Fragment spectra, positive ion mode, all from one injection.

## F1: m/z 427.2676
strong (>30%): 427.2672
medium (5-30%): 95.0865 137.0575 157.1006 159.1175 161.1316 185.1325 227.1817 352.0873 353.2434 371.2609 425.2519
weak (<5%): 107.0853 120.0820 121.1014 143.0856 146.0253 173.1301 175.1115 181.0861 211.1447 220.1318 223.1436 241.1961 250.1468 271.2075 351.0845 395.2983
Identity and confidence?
Small ions: 159.1175 C12H15+, 157.1006 C12H13+, 143.0856 C11H11+, 121.1014 C9H13+, 107.0853 C8H11+, 95.0865 C7H11+. Observed at 277 s.

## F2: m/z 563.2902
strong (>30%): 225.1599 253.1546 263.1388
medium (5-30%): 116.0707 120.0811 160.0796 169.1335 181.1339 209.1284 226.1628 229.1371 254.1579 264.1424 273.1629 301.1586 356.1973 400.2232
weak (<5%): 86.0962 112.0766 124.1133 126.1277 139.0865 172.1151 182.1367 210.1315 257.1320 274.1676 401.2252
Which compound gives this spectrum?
Best ion formula, uncertain: C28H43N4O6S+. Estimated probability 0.53. Observed at 278 s.
Fragment ions: 86.0962 C5H12N+; 116.0707 C5H10NO2+; 160.0796 C7H14NOS+; 169.1335 C9H17N2O+; 181.1339 C10H17N2O+; 209.1284 C11H17N2O2+; 225.1599 C12H21N2O2+; 229.1371 C11H21N2OS+; 253.1546 C13H21N2O3+; 263.1388 C14H19N2O3+; 356.1973 C20H26N3O3+; 400.2232 C22H30N3O4+

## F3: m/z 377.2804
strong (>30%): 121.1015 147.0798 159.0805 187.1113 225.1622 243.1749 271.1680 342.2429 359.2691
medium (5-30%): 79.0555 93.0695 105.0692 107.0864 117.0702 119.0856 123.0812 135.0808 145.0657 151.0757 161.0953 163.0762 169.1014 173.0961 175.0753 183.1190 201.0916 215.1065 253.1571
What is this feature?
Likely formula C22H36N2O3 ([M+H]+, ion C22H37N2O3+). Estimated probability 0.72. Observed at 279 s.
Fragment ions: 93.0695 C7H9+; 105.0692 C8H9+; 107.0864 C8H11+; 117.0702 C9H9+; 119.0856 C9H11+; 121.1015 C9H13+; 123.0812 C8H11O+; 135.0808 C9H11O+; 145.0657 C10H9O+; 147.0798 C10H11O+; 151.0757 C9H11O2+; 159.0805 C11H11O+; 161.0953 C11H13O+; 163.0762 C10H11O2+; 169.1014 C13H13+; 173.0961 C12H13O+; 175.0753 C11H11O2+; 187.1113 C13H15O+; 201.0916 C13H13O2+; 243.1749 C17H23O+; 342.2429 C22H32NO2+ loss of H2O + NH3; 359.2691 C22H35N2O2+ loss of H2O

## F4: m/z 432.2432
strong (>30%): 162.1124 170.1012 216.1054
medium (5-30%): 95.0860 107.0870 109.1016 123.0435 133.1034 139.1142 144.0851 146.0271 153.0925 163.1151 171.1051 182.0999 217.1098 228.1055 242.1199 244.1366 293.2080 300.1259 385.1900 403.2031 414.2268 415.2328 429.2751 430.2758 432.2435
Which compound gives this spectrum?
Best ion formula, uncertain: C21H38NO6S+. A better scan would help confirm this. Estimated probability 0.53. Observed at 280 s.
Fragment ions: 95.0860 C7H11+; 109.1016 C8H13+; 123.0435 C7H7O2+; 133.1034 C7H17S+; 144.0851 C7H14NS+; 146.0271 C5H8NO2S+; 162.1124 C7H16NO3+; 182.0999 C10H16NS+; 216.1054 C10H18NO2S+; 228.1055 C11H18NO2S+; 242.1199 C12H20NO2S+; 244.1366 C12H22NO2S+; 300.1259 C14H22NO4S+; 385.1900 C19H31NO5S+•; 403.2031 C19H33NO6S+•; 432.2435 C21H38NO6S+ (precursor)

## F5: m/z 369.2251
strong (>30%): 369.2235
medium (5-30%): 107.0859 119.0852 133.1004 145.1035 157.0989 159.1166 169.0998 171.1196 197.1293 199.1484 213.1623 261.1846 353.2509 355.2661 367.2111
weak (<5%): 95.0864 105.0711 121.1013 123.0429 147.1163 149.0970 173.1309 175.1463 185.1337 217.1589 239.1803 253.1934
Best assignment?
Small ions: 159.1166 C12H15+, 149.0970 C10H13O+, 147.1163 C11H15+, 121.1013 C9H13+, 119.0852 C9H11+, 107.0859 C8H11+, 95.0864 C7H11+. Observed at 281 s.

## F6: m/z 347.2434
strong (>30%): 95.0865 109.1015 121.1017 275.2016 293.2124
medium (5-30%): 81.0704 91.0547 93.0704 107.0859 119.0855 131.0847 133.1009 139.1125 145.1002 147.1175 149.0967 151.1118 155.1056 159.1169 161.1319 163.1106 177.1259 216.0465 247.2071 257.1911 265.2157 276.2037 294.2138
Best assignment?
Likely formula C18H34O6 ([M+H]+, ion C18H35O6+). Likely class: Fatty Acyls. Estimated probability 0.98. Observed at 281 s.
Candidates for C18H34O6 [M+H]+, with the chance of each: Phloionic acid, O=C(O)CCCCCCCC(O)C(O)CCCCCCCC(=O)O, p=30%; other, p=70%
Fragment ions: 81.0704 C6H9+; 91.0547 C7H7+; 93.0704 C7H9+; 95.0865 C7H11+; 107.0859 C8H11+; 109.1015 C8H13+; 119.0855 C9H11+; 121.1017 C9H13+; 131.0847 C10H11+; 133.1009 C10H13+; 139.1125 C9H15O+; 145.1002 C11H13+; 147.1175 C11H15+; 149.0967 C10H13O+; 151.1118 C10H15O+; 155.1056 C9H15O2+; 159.1169 C12H15+; 161.1319 C12H17+; 163.1106 C11H15O+; 247.2071 C17H27O+; 257.1911 C18H25O+ loss of H10O5; 265.2157 C17H29O2+ loss of CH6O4; 275.2016 C18H27O2+ loss of H8O4; 293.2124 C18H29O3+ loss of 3 H2O

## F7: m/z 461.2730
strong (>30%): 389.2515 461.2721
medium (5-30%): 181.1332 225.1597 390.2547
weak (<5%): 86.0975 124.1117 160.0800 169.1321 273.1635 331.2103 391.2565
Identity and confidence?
Likely formula C21H42O9 ([M+Na]+, ion C21H42NaO9+). A better scan would help confirm this. Estimated probability 0.91. Observed at 282 s.
Candidates for C21H42O9 [M+Na]+, with the chance of each: CCCCCCOCCOCCOCCOCCOCCOCCOCCC(=O)O, p=35%; CC(O)COC(C)COC(C)COC(C)COC(C)COC(C)COCCC(=O)O, p=15%; other, p=50%

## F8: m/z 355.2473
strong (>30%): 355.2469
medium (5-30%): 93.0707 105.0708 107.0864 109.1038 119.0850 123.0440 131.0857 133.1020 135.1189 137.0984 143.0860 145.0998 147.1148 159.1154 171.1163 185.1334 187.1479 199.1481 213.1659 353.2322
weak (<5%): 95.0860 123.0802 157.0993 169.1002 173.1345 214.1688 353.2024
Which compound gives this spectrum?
Likely formula C18H36O5 ([M+Na]+, ion C18H36NaO5+). Another ion of the same compound would help confirm this. Estimated probability 0.77. Observed at 286 s.
Fragment ions: 93.0707 C7H9+; 95.0860 C7H11+; 105.0708 C8H9+; 107.0864 C8H11+; 119.0850 C9H11+; 123.0440 C7H7O2+; 123.0802 C8H11O+; 131.0857 C10H11+; 133.1020 C10H13+; 143.0860 C11H11+; 171.1163 C13H15+; 185.1334 C14H17+; 187.1479 C14H19+; 199.1481 C15H19+; 355.2469 C18H36NaO5+ (precursor)

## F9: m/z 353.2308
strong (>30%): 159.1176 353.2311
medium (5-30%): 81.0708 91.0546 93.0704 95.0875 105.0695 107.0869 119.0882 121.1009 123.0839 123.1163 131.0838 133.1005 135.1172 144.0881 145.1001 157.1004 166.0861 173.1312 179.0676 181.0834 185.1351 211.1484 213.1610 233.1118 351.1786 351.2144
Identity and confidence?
Small ions: 159.1176 C12H15+, 135.1172 C10H15+, 133.1005 C10H13+, 123.1163 C9H15+, 121.1009 C9H13+, 105.0695 C8H9+, 93.0704 C7H9+, 91.0546 C7H7+, 81.0708 C6H9+. Often a marker: 91.0546 (benzyl or tropylium); isomers are possible. Observed at 287 s.

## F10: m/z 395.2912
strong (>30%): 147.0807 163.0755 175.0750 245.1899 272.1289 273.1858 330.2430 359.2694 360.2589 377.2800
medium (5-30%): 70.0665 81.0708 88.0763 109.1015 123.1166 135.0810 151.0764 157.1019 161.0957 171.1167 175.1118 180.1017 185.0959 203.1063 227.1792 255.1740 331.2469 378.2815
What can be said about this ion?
Likely formula C22H38N2O4 ([M+H]+, ion C22H39N2O4+). A better scan would help confirm this. Estimated probability 0.73. Observed at 291 s.
Fragment ions: 81.0708 C6H9+; 88.0763 C4H10NO+; 109.1015 C8H13+; 123.1166 C9H15+; 135.0810 C9H11O+; 147.0807 C10H11O+; 151.0764 C9H11O2+; 157.1019 C12H13+; 161.0957 C11H13O+; 163.0755 C10H11O2+; 171.1167 C13H15+; 175.0750 C11H11O2+; 175.1118 C12H15O+; 180.1017 C10H14NO2+; 185.0959 C13H13O+; 203.1063 C13H15O2+; 245.1899 C17H25O+; 330.2430 C21H32NO2+ loss of CH7NO2; 359.2694 C22H35N2O2+ loss of 2 H2O; 377.2800 C22H37N2O3+ loss of H2O

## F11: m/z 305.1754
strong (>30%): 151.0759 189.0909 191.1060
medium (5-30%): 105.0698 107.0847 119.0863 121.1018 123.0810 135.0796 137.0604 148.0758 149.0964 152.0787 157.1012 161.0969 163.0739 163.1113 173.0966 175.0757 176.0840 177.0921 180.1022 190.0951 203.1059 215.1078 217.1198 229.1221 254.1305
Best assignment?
Likely formula C18H24O4 ([M+H]+, ion C18H25O4+). Estimated probability 0.88. Observed at 291 s.
Candidates for C18H24O4 [M+H]+, with the chance of each: CC(=CCCC1(C)CCc2cc(O)c(C)c(C)c2O1)C(=O)O (in silico), p=17%; other, p=83%
Fragment ions: 105.0698 C8H9+; 107.0847 C8H11+; 119.0863 C9H11+; 121.1018 C9H13+; 123.0810 C8H11O+; 135.0796 C9H11O+; 137.0604 C8H9O2+; 149.0964 C10H13O+; 151.0759 C9H11O2+; 157.1012 C12H13+; 161.0969 C11H13O+; 163.1113 C11H15O+; 173.0966 C12H13O+; 175.0757 C11H11O2+; 176.0840 C11H12O2+•; 177.0921 C11H13O2+; 189.0909 C12H13O2+; 191.1060 C12H15O2+; 203.1059 C13H15O2+; 215.1078 C14H15O2+ loss of C4H10O2; 229.1221 C15H17O2+ loss of C3H8O2

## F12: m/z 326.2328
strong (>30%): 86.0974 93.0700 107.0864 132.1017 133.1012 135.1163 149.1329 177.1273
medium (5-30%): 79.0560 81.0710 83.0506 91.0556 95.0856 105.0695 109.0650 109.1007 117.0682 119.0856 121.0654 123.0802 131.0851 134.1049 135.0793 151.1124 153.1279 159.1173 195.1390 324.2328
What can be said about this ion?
Best ion formula, uncertain: C18H32NO4+. A better scan would help confirm this. Estimated probability 0.89. Observed at 292 s.
Fragment ions: 81.0710 C6H9+; 86.0974 C5H12N+; 93.0700 C7H9+; 95.0856 C7H11+; 105.0695 C8H9+; 107.0864 C8H11+; 109.0650 C7H9O+; 109.1007 C8H13+; 119.0856 C9H11+; 121.0654 C8H9O+; 123.0802 C8H11O+; 131.0851 C10H11+; 132.1017 C6H14NO2+; 133.1012 C10H13+; 135.0793 C9H11O+; 135.1163 C10H15+; 149.1329 C11H17+; 151.1124 C10H15O+; 153.1279 C10H17O+; 159.1173 C12H15+; 177.1273 C12H17O+; 195.1390 C12H19O2+

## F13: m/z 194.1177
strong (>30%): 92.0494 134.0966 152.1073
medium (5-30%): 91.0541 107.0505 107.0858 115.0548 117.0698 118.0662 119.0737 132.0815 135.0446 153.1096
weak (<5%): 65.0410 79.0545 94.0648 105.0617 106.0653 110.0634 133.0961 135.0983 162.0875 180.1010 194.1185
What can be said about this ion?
Likely fusaric acid methyl ester, CCCCc1ccc(C(=O)OC)nc1 (C11H15NO2, [M+H]+). Likely class: Pyridines and derivatives. Estimated probability 0.77. Observed at 298 s.
Candidates for C11H15NO2 [M+H]+, with the chance of each: fusaric acid methyl ester, CCCCc1ccc(C(=O)OC)nc1, p=77%; other, p=23%
Fragment ions: 91.0541 C7H7+; 92.0494 C6H6N+; 106.0653 C7H8N+ loss of C4H8O2; 107.0858 C8H11+ loss of C3H5NO2; 115.0548 C9H7+ loss of C2H9NO2; 117.0698 C9H9+ loss of C2H7NO2; 118.0662 C8H8N+ loss of C3H8O2; 132.0815 C9H10N+ loss of C2H6O2; 134.0966 C9H12N+ (piece *c1ccc(CCCC)cn1); 135.0446 C8H7O2+ loss of C3H9N; 152.1073 C9H14NO+ loss of C2H2O; 180.1010 C10H14NO2+ loss of CH2; 194.1185 C11H16NO2+ (precursor)

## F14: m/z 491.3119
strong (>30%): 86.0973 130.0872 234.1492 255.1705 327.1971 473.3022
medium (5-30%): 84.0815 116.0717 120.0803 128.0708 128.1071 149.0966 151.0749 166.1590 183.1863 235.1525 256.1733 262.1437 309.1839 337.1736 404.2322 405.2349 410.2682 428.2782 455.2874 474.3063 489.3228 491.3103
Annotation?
Likely formula C27H42N2O6 ([M+H]+, ion C27H43N2O6+). Estimated probability 0.73. Observed at 301 s.
Fragment ions: 84.0815 C5H10N+; 86.0973 C5H12N+; 116.0717 C5H10NO2+; 128.0708 C6H10NO2+; 128.1071 C7H14NO+; 130.0872 C6H12NO2+; 149.0966 C10H13O+; 151.0749 C9H11O2+; 166.1590 C11H20N+; 183.1863 C11H23N2+; 234.1492 C14H20NO2+; 255.1705 C13H23N2O3+; 262.1437 C15H20NO3+; 327.1971 C21H27O3+; 337.1736 C17H25N2O5+; 410.2682 C26H36NO3+ loss of CH7NO3; 428.2782 C26H38NO4+ loss of CH5NO2; 455.2874 C27H39N2O4+ loss of 2 H2O; 473.3022 C27H41N2O5+ loss of H2O; 491.3103 C27H43N2O6+ (precursor)

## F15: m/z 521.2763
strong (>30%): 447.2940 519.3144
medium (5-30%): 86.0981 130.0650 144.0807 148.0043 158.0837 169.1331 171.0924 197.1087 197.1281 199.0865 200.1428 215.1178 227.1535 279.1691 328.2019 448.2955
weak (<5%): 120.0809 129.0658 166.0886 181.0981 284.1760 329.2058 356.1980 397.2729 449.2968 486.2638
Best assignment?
Small ions: 144.0807 C10H10N+, 130.0650 C9H8N+. Observed at 302 s.

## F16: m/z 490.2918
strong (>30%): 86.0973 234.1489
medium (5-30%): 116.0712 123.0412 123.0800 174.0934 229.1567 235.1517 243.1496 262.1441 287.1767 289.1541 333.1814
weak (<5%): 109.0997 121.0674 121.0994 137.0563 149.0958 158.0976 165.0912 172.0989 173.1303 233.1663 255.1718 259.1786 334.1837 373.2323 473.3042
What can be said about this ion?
Small ions: 116.0712 C5H10NO2+, 86.0973 C5H12N+. Often a marker: 86.0973 (leucine or isoleucine immonium); isomers are possible. Observed at 302 s.

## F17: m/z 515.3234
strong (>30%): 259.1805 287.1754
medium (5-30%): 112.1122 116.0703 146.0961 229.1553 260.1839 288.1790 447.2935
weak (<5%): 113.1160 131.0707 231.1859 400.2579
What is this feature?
Likely formula C28H42N4O5 ([M+H]+, ion C28H43N4O5+). Likely class: Carboxylic acids and derivatives. Estimated probability 0.85. Observed at 304 s.
Fragment ions: 112.1122 C7H14N+; 116.0703 C5H10NO2+; 146.0961 C10H12N+; 229.1553 C11H21N2O3+; 259.1805 C16H23N2O+; 287.1754 C17H23N2O2+; 447.2935 C24H39N4O4+ loss of C4H4O

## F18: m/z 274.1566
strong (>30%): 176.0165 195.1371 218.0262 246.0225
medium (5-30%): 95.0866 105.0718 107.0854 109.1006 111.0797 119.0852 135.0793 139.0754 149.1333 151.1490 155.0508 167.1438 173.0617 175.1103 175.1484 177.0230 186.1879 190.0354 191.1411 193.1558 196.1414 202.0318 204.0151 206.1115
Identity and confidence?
Small ions: 167.1438 C11H19O+, 151.1490 C11H19+, 149.1333 C11H17+, 119.0852 C9H11+, 109.1006 C8H13+, 107.0854 C8H11+, 95.0866 C7H11+. Observed at 304 s.

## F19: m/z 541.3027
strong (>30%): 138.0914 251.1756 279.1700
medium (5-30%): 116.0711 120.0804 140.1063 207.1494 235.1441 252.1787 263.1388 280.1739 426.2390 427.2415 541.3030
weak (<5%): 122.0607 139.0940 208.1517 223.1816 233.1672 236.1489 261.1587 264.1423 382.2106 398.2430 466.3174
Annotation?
Likely formula C29H40N4O6 ([M+H]+, ion C29H41N4O6+). Estimated probability 0.73. Observed at 305 s.
Fragment ions: 116.0711 C5H10NO2+; 122.0607 C7H8NO+; 138.0914 C8H12NO+; 140.1063 C8H14NO+; 207.1494 C12H19N2O+; 235.1441 C13H19N2O2+; 251.1756 C14H23N2O2+; 263.1388 C14H19N2O3+; 279.1700 C15H23N2O3+; 382.2106 C22H28N3O3+; 426.2390 C24H32N3O4+; 541.3030 C29H41N4O6+ (precursor)

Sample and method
Organism or sample type: Mus musculus
Instrument: maXis
Preparation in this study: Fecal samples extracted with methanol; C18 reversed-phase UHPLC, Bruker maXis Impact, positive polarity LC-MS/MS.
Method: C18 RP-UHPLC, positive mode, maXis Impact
Material: feces
Extract: methanol
Dataset: SEED Mouse Fecal
